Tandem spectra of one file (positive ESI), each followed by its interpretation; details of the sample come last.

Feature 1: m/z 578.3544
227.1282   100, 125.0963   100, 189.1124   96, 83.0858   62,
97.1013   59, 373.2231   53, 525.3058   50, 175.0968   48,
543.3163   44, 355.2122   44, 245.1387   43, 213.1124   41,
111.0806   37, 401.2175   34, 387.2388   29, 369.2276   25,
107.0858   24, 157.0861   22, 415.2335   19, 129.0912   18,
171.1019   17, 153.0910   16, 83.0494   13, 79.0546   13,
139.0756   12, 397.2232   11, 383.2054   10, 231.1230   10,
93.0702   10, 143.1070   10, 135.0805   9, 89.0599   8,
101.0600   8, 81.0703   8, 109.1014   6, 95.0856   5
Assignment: Tentative composition C28H52NO11+. tR 5.0 min.
Annotated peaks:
m/z 79.0546 C6H7+
m/z 81.0703 C6H9+
m/z 83.0494 C5H7O+
m/z 83.0858 C6H11+
m/z 89.0599 C4H9O2+
m/z 93.0702 C7H9+
m/z 95.0856 C7H11+
m/z 97.1013 C7H13+
m/z 101.0600 C5H9O2+
m/z 107.0858 C8H11+
m/z 109.1014 C8H13+
m/z 111.0806 C7H11O+
m/z 125.0963 C8H13O+
m/z 129.0912 C7H13O2+
m/z 135.0805 C9H11O+
m/z 139.0756 C8H11O2+
m/z 143.1070 C8H15O2+
m/z 153.0910 C9H13O2+
m/z 157.0861 C8H13O3+
m/z 171.1019 C9H15O3+
m/z 175.0968 C8H15O4+
m/z 189.1124 C9H17O4+
m/z 213.1124 C11H17O4+
m/z 227.1282 C12H19O4+
m/z 231.1230 C11H19O5+
m/z 245.1387 C12H21O5+
m/z 355.2122 C19H31O6+
m/z 369.2276 C20H33O6+
m/z 373.2231 C19H33O7+
m/z 387.2388 C20H35O7+
m/z 401.2175 C20H33O8+
m/z 415.2335 C21H35O8+
m/z 525.3058 C28H45O9+ (loss of 2 H2O + NH3)
m/z 543.3163 C28H47O10+ (loss of H2O + NH3)

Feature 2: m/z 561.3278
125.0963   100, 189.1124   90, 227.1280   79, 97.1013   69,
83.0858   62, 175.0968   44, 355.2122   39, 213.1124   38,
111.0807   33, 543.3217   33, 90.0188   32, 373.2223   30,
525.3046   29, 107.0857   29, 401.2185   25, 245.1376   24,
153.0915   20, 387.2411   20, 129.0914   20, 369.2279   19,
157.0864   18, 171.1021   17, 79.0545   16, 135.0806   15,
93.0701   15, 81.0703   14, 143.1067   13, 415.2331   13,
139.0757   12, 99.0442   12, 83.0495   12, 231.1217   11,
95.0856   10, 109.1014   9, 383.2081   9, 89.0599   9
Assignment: Tentative composition C28H49O11+. tR 5.0 min.
Annotated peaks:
m/z 79.0545 C6H7+
m/z 81.0703 C6H9+
m/z 83.0495 C5H7O+
m/z 83.0858 C6H11+
m/z 89.0599 C4H9O2+
m/z 93.0701 C7H9+
m/z 95.0856 C7H11+
m/z 97.1013 C7H13+
m/z 99.0442 C5H7O2+
m/z 107.0857 C8H11+
m/z 109.1014 C8H13+
m/z 111.0807 C7H11O+
m/z 125.0963 C8H13O+
m/z 129.0914 C7H13O2+
m/z 135.0806 C9H11O+
m/z 139.0757 C8H11O2+
m/z 143.1067 C8H15O2+
m/z 153.0915 C9H13O2+
m/z 157.0864 C8H13O3+
m/z 171.1021 C9H15O3+
m/z 175.0968 C8H15O4+
m/z 189.1124 C9H17O4+
m/z 213.1124 C11H17O4+
m/z 227.1280 C12H19O4+
m/z 355.2122 C19H31O6+
m/z 369.2279 C20H33O6+
m/z 373.2223 C19H33O7+
m/z 383.2081 C20H31O7+
m/z 401.2185 C20H33O8+
m/z 415.2331 C21H35O8+
m/z 525.3046 C28H45O9+ (loss of 2 H2O)

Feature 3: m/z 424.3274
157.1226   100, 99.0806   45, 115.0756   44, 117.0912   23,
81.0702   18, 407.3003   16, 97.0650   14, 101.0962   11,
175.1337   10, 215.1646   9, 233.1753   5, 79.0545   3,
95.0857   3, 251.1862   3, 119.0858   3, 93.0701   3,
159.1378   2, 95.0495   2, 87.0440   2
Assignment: Tentatively C=CCOCC(C)OCC(C)OCC(C)OCC(C)OCC(C)OCC(C)O (C21H42O7, [M+NH4]+). Likely class: Organooxygen compounds. tR 5.0 min.
Annotated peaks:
m/z 81.0702 C6H9+
m/z 97.0650 C6H9O+
m/z 99.0806 C6H11O+
m/z 101.0962 C6H13O+
m/z 115.0756 C6H11O2+
m/z 117.0912 C6H13O2+
m/z 157.1226 C9H17O2+
m/z 175.1337 C9H19O3+
m/z 215.1646 C12H23O3+
m/z 233.1753 C12H25O4+
m/z 407.3003 C21H43O7+ (loss of NH3)
Chance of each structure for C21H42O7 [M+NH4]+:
C=CCOCC(C)OCC(C)OCC(C)OCC(C)OCC(C)OCC(C)O: 0.62
other: 0.38

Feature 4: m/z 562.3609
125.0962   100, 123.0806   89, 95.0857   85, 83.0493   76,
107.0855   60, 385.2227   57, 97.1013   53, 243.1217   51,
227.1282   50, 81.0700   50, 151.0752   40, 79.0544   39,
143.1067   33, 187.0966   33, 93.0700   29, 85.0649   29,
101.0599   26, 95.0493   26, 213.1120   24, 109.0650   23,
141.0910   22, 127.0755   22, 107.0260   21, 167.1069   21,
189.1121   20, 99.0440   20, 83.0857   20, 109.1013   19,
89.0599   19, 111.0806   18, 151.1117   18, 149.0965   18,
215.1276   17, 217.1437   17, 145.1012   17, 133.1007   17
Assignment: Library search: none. Ranked ion formulas (unconfirmed): C28H52NO10+ 0.24. Fragments with one fitting formula: 151.1117 C10H15O+, 149.0965 C10H13O+, 145.1012 C11H13+, 143.1067 C8H15O2+, 141.0910 C8H13O2+, 133.1007 C10H13+, 127.0755 C7H11O2+, 125.0962 C8H13O+, 123.0806 C8H11O+, 111.0806 C7H11O+, 109.1013 C8H13+, 109.0650 C7H9O+, 107.0855 C8H11+, 101.0599 C5H9O2+, 99.0440 C5H7O2+, 97.1013 C7H13+, 95.0857 C7H11+, 95.0493 C6H7O+, 93.0700 C7H9+, 89.0599 C4H9O2+, 85.0649 C5H9O+, 83.0857 C6H11+, 83.0493 C5H7O+, 81.0700 C6H9+, 79.0544 C6H7+. tR 4.9 min.

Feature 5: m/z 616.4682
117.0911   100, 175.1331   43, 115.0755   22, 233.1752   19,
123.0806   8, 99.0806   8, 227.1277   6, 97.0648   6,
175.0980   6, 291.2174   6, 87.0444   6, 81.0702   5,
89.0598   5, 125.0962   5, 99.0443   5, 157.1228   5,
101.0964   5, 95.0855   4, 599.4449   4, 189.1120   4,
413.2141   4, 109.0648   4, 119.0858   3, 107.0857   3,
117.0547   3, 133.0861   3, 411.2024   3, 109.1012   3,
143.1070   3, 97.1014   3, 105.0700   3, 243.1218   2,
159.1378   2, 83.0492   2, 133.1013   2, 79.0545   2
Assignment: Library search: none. Formula: undetermined. Fragments with one fitting formula: 123.0806 C8H11O+, 117.0911 C6H13O2+, 115.0755 C6H11O2+, 99.0806 C6H11O+, 97.0648 C6H9O+, 89.0598 C4H9O2+, 87.0444 C4H7O2+, 81.0702 C6H9+. tR 5.0 min.

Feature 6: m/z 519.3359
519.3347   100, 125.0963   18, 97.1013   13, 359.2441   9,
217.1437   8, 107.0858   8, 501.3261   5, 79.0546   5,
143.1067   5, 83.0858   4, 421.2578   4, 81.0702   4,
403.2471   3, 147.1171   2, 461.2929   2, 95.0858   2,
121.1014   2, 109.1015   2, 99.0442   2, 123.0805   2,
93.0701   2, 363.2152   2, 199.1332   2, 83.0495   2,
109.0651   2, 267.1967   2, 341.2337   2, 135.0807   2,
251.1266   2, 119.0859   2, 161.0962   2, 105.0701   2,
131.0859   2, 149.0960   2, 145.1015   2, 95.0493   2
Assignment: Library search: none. Ranked ion formulas (unconfirmed): C27H51O7S+ 0.48. Precursor loses H2O to 501.3261. Fragments with one fitting formula: 147.1171 C11H15+, 145.1015 C11H13+, 143.1067 C8H15O2+, 135.0807 C9H11O+, 131.0859 C10H11+, 125.0963 C8H13O+, 123.0805 C8H11O+, 121.1014 C9H13+, 119.0859 C9H11+, 109.1015 C8H13+, 109.0651 C7H9O+, 107.0858 C8H11+, 105.0701 C8H9+, 99.0442 C5H7O2+, 97.1013 C7H13+, 95.0858 C7H11+, 95.0493 C6H7O+, 93.0701 C7H9+, 83.0858 C6H11+, 83.0495 C5H7O+, 81.0702 C6H9+, 79.0546 C6H7+. tR 4.9 min.

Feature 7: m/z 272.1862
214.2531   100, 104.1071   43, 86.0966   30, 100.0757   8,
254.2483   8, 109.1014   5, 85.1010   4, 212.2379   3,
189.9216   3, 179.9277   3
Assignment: Ion formula C14H26NO4+; adduct and structure open. A better scan would help confirm this. tR 5.0 min.

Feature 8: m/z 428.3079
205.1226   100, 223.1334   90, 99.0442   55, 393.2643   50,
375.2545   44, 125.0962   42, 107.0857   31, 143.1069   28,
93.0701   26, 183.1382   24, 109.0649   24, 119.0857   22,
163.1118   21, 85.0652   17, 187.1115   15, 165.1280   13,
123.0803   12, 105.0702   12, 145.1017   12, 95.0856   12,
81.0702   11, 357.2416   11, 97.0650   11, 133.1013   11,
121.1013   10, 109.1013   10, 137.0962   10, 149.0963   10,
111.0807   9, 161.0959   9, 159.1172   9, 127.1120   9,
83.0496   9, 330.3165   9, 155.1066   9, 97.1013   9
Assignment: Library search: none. Formula: undetermined. Fragments with one fitting formula: 165.1280 C11H17O+, 163.1118 C11H15O+, 159.1172 C12H15+, 149.0963 C10H13O+, 145.1017 C11H13+, 143.1069 C8H15O2+, 137.0962 C9H13O+, 133.1013 C10H13+, 127.1120 C8H15O+, 125.0962 C8H13O+, 121.1013 C9H13+, 119.0857 C9H11+, 111.0807 C7H11O+, 109.1013 C8H13+, 109.0649 C7H9O+, 107.0857 C8H11+, 105.0702 C8H9+, 99.0442 C5H7O2+, 97.1013 C7H13+, 97.0650 C6H9O+, 95.0856 C7H11+, 93.0701 C7H9+, 85.0652 C5H9O+, 83.0496 C5H7O+, 81.0702 C6H9+. tR 4.8 min.

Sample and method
Study organism: Homo sapiens
Instrument: Q Exactive
Sample: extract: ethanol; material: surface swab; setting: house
Data set: Homechem LCMS data
Repository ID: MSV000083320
